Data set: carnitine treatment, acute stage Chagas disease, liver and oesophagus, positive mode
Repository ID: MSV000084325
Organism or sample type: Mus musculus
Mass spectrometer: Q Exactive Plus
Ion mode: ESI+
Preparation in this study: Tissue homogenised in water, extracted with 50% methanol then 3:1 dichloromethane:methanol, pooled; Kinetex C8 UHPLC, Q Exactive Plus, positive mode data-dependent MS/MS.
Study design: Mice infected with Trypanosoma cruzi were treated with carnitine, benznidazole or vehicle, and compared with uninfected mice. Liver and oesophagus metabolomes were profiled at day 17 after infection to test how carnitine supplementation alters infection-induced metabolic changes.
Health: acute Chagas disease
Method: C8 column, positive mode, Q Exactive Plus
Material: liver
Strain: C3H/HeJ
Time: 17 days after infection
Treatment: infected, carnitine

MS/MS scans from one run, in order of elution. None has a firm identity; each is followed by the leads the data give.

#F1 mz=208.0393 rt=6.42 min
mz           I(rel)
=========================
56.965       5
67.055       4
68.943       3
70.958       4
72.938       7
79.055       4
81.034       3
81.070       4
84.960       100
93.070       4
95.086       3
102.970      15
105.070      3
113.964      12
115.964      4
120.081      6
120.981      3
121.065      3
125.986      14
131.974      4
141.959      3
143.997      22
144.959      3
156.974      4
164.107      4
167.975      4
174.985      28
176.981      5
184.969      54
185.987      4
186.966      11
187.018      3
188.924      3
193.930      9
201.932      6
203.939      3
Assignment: Likely inorganic or metal-containing ion. (p = 0.80)

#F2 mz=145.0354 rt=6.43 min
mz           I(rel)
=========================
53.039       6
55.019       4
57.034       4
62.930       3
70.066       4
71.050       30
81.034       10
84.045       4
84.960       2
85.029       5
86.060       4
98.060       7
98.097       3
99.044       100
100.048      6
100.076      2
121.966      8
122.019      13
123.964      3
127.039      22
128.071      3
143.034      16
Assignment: Small ions: 99.044 C5H7O2+, 85.029 C4H5O2+. Formula: undetermined. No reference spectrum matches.

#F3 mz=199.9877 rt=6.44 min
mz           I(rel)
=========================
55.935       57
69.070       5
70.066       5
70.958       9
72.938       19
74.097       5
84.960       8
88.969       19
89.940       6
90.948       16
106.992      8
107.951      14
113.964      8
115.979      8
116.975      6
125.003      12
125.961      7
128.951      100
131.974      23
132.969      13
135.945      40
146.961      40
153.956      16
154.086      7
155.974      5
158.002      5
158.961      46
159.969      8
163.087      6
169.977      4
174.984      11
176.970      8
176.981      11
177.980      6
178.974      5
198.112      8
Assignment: Likely inorganic or metal-containing ion. (p = 0.80)

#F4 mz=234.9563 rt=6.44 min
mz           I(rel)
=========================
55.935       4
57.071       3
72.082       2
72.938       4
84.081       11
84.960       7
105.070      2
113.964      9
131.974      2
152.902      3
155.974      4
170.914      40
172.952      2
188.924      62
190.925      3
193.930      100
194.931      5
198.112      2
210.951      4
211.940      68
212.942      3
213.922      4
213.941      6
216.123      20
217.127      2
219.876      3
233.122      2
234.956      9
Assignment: Likely inorganic or metal-containing ion. (p = 0.80)

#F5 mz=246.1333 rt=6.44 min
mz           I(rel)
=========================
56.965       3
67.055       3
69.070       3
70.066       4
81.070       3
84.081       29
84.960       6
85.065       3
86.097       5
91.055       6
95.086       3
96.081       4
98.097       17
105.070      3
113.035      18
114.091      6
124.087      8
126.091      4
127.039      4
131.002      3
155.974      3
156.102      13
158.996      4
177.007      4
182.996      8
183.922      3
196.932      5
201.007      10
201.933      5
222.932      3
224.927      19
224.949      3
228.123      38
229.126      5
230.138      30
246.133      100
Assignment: Neutral losses: H2O to 228.123, C5H8O4 to 114.091, C6H10O5 to 84.081. Best ion formula, uncertain: C11H20NO5+. Another ion of the same compound would help confirm this. (p = 0.73)

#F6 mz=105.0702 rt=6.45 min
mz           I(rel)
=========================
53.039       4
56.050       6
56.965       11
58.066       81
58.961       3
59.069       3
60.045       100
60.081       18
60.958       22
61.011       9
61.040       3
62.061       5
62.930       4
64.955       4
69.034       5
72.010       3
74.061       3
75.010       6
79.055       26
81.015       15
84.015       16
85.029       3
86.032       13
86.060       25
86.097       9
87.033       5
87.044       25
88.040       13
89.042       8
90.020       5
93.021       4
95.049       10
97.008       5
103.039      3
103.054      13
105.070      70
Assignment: Best ion formula, uncertain: C8H9+. The call may need more than this one scan. Much of the strong signal is not assigned to this ion.

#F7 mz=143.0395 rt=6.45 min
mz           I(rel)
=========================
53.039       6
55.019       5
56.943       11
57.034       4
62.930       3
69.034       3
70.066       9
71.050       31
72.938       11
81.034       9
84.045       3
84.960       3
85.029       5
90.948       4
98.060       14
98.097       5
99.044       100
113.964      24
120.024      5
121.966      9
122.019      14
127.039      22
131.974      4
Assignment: Likely inorganic or metal-containing ion. This scan alone may not settle the call. (p = 0.78)

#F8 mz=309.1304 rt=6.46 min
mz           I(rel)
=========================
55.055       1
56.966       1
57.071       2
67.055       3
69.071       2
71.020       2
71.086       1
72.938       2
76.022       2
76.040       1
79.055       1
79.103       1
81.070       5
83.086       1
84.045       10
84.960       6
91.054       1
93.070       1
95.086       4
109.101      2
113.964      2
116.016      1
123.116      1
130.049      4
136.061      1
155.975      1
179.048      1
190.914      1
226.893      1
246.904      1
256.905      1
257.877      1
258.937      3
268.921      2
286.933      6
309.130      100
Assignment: Best ion formula, uncertain: C12H17N6O4+. Another ion of the same compound would help confirm this. (p = 0.79)

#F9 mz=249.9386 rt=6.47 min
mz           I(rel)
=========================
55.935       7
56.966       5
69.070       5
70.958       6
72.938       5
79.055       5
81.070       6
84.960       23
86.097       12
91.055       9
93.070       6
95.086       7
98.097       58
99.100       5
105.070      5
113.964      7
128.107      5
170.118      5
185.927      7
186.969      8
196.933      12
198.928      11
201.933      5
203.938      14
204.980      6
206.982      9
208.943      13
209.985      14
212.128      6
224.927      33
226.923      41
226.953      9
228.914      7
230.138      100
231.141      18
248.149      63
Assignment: Likely inorganic or metal-containing ion. (p = 0.80)

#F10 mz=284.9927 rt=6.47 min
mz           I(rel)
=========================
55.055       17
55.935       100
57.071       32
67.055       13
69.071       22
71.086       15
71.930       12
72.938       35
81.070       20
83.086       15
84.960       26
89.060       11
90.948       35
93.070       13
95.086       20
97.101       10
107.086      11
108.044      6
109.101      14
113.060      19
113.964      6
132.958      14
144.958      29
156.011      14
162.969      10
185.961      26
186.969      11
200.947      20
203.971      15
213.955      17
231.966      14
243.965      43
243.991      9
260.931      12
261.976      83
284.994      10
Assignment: Reads as iron adduct ion (FeC9H11NO6+). (p = 0.79)

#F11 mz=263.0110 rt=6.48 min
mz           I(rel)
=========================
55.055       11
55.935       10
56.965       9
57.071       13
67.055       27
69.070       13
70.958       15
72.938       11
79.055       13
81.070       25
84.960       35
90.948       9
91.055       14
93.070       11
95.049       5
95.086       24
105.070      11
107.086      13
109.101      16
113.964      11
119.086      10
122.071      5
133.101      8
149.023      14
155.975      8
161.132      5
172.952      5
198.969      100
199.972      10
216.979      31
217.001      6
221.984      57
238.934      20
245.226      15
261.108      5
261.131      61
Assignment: Reads as iron adduct ion (FeC10H11N2O3+). (p = 0.66)

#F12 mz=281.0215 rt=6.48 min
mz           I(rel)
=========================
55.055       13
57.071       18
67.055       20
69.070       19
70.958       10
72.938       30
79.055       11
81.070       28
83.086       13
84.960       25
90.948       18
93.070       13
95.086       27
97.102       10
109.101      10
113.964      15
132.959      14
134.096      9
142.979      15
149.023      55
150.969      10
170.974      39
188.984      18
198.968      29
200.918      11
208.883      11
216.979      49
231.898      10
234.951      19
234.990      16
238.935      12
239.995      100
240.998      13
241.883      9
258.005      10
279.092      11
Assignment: Likely inorganic or metal-containing ion. This scan alone may not settle the call. (p = 0.78)

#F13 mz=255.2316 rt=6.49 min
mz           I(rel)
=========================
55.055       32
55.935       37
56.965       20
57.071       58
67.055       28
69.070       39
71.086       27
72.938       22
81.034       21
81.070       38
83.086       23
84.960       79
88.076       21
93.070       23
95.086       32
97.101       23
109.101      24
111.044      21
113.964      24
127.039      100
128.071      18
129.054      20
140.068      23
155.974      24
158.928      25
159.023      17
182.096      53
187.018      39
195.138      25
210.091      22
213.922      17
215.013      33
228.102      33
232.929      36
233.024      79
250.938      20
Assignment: Best ion formula, uncertain: C16H31O2+. Much of the strong signal is not assigned to this ion.

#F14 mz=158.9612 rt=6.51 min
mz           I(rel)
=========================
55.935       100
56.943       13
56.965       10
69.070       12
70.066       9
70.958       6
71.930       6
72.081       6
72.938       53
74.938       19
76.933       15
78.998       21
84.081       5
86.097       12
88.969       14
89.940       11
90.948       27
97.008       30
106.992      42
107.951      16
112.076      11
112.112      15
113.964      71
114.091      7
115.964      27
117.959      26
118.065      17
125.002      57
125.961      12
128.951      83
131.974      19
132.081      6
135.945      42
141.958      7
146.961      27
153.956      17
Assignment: Likely inorganic or metal-containing ion. (p = 0.80)

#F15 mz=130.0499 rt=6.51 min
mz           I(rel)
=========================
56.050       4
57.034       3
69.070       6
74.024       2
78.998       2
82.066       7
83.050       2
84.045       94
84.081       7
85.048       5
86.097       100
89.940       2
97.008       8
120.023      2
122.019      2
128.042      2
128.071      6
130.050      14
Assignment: Neutral losses: CH2O2 to 84.045. Ion formula C5H8NO3+; adduct and structure open.

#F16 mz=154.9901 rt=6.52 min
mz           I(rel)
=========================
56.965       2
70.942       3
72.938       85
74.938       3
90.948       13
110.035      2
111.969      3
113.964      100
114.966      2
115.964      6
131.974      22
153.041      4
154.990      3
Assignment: Likely inorganic or metal-containing ion. (p = 0.80)
